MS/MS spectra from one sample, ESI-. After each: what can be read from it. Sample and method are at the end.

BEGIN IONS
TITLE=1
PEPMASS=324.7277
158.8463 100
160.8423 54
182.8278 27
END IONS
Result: Likely inorganic or metal-containing ion. A better scan would help confirm this. (p = 0.78). Elutes at 4.8 min.

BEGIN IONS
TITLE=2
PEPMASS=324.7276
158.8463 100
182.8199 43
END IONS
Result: Likely inorganic or metal-containing ion. (p = 0.80). Elutes at 4.8 min.

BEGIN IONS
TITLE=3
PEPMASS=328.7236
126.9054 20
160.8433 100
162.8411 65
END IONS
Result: Likely inorganic or metal-containing ion. (p = 0.80). Elutes at 4.8 min.

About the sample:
Sample origin: Asparagopsis taxiformis
Instrument: Bruker timsTOF
Study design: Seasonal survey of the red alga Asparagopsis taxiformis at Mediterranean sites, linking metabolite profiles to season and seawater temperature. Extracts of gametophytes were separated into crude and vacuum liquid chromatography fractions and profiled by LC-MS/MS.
Sample: sampling year: 2022; material: gametophyte thalli; time: Fall; sample source: sample; fractiontype: B'
Dataset: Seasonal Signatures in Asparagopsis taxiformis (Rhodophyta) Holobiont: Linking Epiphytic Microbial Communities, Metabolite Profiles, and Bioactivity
